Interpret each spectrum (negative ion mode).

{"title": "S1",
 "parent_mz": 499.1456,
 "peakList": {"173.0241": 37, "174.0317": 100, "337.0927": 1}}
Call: Composition C22H27O13-; not identified further. Likely class: Organooxygen compounds. (p = 0.93).
Chance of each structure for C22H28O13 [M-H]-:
  0.11 OCC1OC(Oc2ccc(OC3OC(CO)C(O)C(O)C3O)c3c(O)cccc23)C(O)C(O)C1O
  0.10 OCC1OC(Oc2ccc(OC3OC(CO)C(O)C(O)C3O)c3cc(O)ccc23)C(O)C(O)C1O (in silico)
  0.09 OCC1OC(Oc2cc(O)c(OC3OC(CO)C(O)C(O)C3O)c3ccccc23)C(O)C(O)C1O
  0.03 OCC1OC(Oc2ccc(O)c3c(OC4OC(CO)C(O)C(O)C4O)cccc23)C(O)C(O)C1O
  0.67 something else

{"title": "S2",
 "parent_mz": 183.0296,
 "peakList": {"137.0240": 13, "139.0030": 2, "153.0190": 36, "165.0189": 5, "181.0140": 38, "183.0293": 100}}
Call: Neutral losses: H2O to 165.0189, CH2O to 153.0190, CH2O2 to 137.0240. Main product ions: 153.0190 C7H5O4-, 137.0240 C7H5O3-. Composition C8H7O5-; not identified further. (p = 1.00).

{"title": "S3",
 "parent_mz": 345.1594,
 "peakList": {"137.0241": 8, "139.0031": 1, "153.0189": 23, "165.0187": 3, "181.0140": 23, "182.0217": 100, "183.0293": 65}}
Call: Likely metal adduct ion. (p = 0.51).

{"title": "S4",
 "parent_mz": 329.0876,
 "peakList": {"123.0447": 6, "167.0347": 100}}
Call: Neutral losses: C6H10O5 to 167.0347. Peaks explained: 167.0347 C8H7O4-, 123.0447 C7H7O2-. C14H17O9-; most likely C14H18O9 as [M-H]-. No structure assigned. (p = 0.94).
Chance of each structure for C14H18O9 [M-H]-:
  0.16 Myrciaphenone A, CC(=O)c1c(O)cc(O)cc1OC1OC(CO)C(O)C(O)C1O
  0.05 Phloracetophenone 4'-O-glucoside, CC(=O)c1c(O)cc(OC2OC(CO)C(O)C(O)C2O)cc1O
  0.79 something else

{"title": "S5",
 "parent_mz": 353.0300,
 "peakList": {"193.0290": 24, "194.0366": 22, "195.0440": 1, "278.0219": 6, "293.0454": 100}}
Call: Best ion formula, uncertain: C18H9O8-. (p = 0.52).
Chance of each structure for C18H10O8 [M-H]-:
  0.18 CC(O)c1cc2c(cc1Oc1ccc3c(c1)C(=O)OC3=O)C(=O)OC2=O
  0.82 something else

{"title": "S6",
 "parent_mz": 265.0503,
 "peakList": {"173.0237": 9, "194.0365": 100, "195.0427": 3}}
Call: Best ion formula, uncertain: C16H9O4-. (p = 0.79).

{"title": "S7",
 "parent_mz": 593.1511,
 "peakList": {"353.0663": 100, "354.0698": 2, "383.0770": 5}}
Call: Fragment formulas: 383.0770 C20H15O8-, 353.0663 C19H13O7-. C27H29O15-; most likely C27H30O15 as [M-H]-. No structure assigned. (p = 0.79).
Chance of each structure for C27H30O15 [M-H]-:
  0.28 O=c1c(-c2ccc(O)cc2)coc2c(C3OC(CO)C(O)C(O)C3O)c(O)c(C3OC(CO)C(O)C(O)C3O)c(O)c12
  0.10 Vicenin 2, O=c1cc(-c2ccc(O)cc2)oc2c(C3OC(CO)C(O)C(O)C3O)c(O)c(C3OC(CO)C(O)C(O)C3O)c(O)c12
  0.62 something else

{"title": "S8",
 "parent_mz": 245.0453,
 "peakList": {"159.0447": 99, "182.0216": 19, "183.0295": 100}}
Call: Neutral losses: C3H2O3 to 159.0447. Best ion formula, uncertain: C13H9O5-. (p = 0.62).
Chance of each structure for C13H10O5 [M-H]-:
  0.37 hispidin, O=c1cc(O)cc(C=Cc2ccc(O)c(O)c2)o1
  0.63 something else

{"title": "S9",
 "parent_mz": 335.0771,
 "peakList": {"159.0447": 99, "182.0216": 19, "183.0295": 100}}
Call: Neutral losses: C6H8O6 to 159.0447. Fragment formulas: 183.0295 C8H7O5-, 159.0447 C10H7O2-. Best ion formula, uncertain: C16H15O8-. (p = 0.79).

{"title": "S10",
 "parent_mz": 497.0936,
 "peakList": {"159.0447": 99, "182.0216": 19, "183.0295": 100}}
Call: Assigned ions: 183.0295 C8H7O5-, 159.0447 C10H7O2-. Best ion formula, uncertain: C21H21O14-. (p = 0.52).

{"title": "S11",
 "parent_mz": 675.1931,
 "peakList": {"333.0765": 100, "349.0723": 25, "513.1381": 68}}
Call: Peaks explained: 349.0723 C20H13O6-, 333.0765 C20H13O5-. Composition C32H35O16-; not identified further. (p = 0.94).

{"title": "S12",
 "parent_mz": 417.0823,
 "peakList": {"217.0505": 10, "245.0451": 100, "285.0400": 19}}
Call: Neutral losses: C5H8O4 to 285.0400. Main product ions: 285.0400 C15H9O6-, 245.0451 C13H9O5-, 217.0505 C12H9O4-. Best ion formula, uncertain: C20H17O10-. (p = 0.52).

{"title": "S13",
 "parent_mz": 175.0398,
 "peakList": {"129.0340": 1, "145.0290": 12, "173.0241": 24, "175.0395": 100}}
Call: Neutral losses: CH2O to 145.0290. C10H7O3-; most likely C10H8O3 as [M-H]-. No structure assigned.

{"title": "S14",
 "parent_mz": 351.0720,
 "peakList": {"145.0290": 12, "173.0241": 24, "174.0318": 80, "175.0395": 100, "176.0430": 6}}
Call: Neutral losses: C6H8O6 to 175.0395. Peaks explained: 175.0395 C10H7O3-, 145.0290 C9H5O2-. C16H15O9-; most likely C16H16O9 as [M-H]-. No structure assigned. (p = 0.84).
Chance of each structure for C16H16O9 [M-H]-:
  0.14 4-Methylumbelliferyl glucuronide, Cc1cc(=O)oc2cc(OC3OC(C(=O)O)C(O)C(O)C3O)ccc12
  0.86 something else

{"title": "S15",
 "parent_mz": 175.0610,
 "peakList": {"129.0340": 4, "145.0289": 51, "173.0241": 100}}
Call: Best ion formula, uncertain: C7H11O5-.
